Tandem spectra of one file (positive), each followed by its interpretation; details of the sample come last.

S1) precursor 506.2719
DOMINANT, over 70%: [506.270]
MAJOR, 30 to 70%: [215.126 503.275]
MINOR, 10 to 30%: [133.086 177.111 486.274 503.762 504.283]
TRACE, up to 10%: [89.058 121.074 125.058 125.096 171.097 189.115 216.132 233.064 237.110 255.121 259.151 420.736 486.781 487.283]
Ion formula probably C25H41NNaO8+. This ion alone may not settle the call. RT 3.9 min.

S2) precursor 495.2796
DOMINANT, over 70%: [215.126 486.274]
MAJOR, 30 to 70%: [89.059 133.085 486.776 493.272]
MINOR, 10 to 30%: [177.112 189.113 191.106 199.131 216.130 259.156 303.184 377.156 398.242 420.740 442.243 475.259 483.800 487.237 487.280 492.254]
Ion formula probably C23H43O11+. This scan alone may not settle the call. Much of the strong signal is not assigned to this ion. RT 3.9 min.

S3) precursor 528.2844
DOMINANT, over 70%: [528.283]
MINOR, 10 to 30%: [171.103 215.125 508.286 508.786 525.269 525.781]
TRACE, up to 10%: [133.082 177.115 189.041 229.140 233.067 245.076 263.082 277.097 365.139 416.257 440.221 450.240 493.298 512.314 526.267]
Unassigned. RT 3.9 min.

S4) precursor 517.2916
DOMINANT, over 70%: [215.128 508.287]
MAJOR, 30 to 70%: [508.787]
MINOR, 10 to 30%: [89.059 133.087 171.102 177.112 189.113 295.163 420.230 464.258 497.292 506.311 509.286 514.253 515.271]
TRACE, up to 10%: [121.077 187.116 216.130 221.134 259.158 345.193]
By mass alone: 171.102 C9H15O3+, 89.059 C4H9O2+. Possible markers: 89.059 (polyethylene glycol unit). RT 3.9 min.

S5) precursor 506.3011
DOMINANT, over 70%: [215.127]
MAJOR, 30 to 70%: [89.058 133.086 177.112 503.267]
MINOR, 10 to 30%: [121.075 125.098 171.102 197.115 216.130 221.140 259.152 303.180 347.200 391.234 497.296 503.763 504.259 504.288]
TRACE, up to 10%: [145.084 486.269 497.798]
By mass alone: 171.102 C9H15O3+, 133.086 C6H13O3+, 121.075 C7H9N2+. Possible markers: 133.086 (polyethylene glycol unit). RT 3.9 min.

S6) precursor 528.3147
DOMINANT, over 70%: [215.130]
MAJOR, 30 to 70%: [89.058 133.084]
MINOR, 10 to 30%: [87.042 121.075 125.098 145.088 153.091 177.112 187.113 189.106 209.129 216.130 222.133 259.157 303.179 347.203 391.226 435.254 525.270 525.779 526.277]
Unassigned. RT 3.9 min.

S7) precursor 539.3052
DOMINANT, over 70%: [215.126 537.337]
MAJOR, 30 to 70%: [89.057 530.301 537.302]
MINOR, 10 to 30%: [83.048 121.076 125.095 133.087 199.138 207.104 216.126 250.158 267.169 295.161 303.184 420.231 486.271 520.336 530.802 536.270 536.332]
By mass alone: 121.076 C7H9N2+. RT 3.9 min.

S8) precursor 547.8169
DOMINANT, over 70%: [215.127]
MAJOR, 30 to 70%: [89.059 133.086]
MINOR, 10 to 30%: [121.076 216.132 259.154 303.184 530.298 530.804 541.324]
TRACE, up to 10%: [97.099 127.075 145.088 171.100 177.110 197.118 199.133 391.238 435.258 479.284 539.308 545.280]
By mass alone: 133.086 C6H13O3+, 121.076 C7H9N2+, 89.059 C4H9O2+. Possible markers: 133.086 (polyethylene glycol unit), 89.059 (polyethylene glycol unit). RT 3.9 min.

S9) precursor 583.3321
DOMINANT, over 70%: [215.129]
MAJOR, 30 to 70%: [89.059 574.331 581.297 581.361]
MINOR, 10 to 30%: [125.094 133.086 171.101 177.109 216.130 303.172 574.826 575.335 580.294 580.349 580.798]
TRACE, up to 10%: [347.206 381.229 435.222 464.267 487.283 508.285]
By mass alone: 171.101 C9H15O3+, 133.086 C6H13O3+, 89.059 C4H9O2+. Possible markers: 133.086 (polyethylene glycol unit), 89.059 (polyethylene glycol unit). RT 4.0 min.

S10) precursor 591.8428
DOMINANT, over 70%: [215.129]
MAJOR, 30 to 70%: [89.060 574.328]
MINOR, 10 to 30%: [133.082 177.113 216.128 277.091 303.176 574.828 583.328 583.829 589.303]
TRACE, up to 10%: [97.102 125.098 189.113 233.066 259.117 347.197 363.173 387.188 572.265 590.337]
By mass alone: 89.060 C4H9O2+. Possible markers: 89.060 (polyethylene glycol unit). RT 4.0 min.

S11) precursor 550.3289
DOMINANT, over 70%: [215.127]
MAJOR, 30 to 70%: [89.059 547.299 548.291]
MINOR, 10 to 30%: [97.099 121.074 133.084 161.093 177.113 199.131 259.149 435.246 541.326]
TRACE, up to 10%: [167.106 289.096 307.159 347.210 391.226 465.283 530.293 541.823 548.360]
By mass alone: 89.059 C4H9O2+. Possible markers: 89.059 (polyethylene glycol unit). RT 4.0 min.

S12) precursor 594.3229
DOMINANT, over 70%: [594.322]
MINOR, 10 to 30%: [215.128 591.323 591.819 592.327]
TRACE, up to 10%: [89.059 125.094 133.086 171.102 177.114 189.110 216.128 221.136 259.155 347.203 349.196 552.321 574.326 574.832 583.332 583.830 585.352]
Ion formula probably C24H49N3NaO12+. This ion alone may not settle the call. RT 4.0 min.

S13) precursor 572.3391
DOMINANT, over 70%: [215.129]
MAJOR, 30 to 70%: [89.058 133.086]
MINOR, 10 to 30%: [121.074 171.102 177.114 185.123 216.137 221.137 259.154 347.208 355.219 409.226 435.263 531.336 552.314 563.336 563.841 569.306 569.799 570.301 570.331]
Ion formula probably C24H50N3O12+. This scan alone may not settle the call. RT 4.0 min.

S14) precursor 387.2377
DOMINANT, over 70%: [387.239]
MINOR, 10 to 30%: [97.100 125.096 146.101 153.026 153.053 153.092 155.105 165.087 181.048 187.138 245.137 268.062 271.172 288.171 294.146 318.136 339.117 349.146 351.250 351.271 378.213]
Ion formula probably C20H35O7+. RT 4.0 min.

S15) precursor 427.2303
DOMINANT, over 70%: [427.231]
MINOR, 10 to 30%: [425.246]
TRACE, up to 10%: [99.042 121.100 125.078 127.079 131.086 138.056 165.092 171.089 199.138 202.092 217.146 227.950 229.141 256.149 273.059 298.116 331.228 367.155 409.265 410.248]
Ion formula probably C20H36NaO8+. This scan alone may not settle the call. RT 4.0 min.

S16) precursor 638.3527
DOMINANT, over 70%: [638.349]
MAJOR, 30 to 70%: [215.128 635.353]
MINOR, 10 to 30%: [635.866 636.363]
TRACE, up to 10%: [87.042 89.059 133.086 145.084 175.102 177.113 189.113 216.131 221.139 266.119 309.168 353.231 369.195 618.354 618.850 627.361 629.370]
By mass alone: 133.086 C6H13O3+. Possible markers: 133.086 (polyethylene glycol unit). RT 4.0 min.

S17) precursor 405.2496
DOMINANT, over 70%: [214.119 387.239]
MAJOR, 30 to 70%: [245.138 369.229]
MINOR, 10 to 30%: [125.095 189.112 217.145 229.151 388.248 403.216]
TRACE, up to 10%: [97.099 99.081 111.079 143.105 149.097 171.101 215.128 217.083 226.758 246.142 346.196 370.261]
Ion formula probably C20H37O8+. This scan alone may not settle the call. RT 4.0 min.

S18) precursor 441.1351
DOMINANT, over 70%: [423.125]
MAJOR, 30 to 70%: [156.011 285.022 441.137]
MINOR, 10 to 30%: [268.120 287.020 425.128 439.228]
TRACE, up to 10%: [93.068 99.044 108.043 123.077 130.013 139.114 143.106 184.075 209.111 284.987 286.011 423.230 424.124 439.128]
Ion formula probably C19H26ClN4O4S+. (p = 0.61). RT 4.0 min.
Peak assignments: 99.044: C5H7O2+ | 123.077: C3H11N2O3+ | 130.013: C4H4NO4+ | 143.106: C8H15O2+ | 156.011: C6H6NO2S+ | 209.111: C11H17N2S+ | 268.120: C13H19ClN3O+ | 285.022: C12H12ClNO3S+• | 423.125: C19H24ClN4O3S+ (loss of H2O) | 441.137: C19H26ClN4O4S+ (precursor)

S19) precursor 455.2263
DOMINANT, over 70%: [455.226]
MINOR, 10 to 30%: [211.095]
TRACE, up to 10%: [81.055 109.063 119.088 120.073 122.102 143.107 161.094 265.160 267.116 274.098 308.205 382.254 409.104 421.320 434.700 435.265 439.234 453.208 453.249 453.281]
Ion formula probably C21H36NaO9+. This scan alone may not settle the call. RT 4.1 min.

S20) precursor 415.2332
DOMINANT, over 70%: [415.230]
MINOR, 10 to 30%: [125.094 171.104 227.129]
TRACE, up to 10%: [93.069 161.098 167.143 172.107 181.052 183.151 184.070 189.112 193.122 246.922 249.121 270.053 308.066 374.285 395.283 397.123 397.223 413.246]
Ion formula probably C21H35O8+. This scan alone may not settle the call. RT 4.1 min.

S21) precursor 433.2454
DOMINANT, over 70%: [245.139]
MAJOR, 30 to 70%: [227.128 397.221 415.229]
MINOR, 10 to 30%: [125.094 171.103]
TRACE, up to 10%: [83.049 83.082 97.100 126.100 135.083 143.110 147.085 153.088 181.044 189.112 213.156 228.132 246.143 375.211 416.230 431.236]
Ion formula probably C21H37O9+. This scan alone may not settle the call. (p = 0.69). RT 4.1 min.
Peak assignments: 189.112: C9H17O4+ | 227.128: C12H19O4+ | 245.139: C12H21O5+ | 397.221: C21H33O7+ (loss of 2 H2O)

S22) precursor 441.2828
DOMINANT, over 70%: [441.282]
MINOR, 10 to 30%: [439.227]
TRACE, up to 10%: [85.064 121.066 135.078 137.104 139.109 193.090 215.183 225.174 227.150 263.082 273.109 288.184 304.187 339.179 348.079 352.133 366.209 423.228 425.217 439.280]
Unknown. RT 4.1 min.
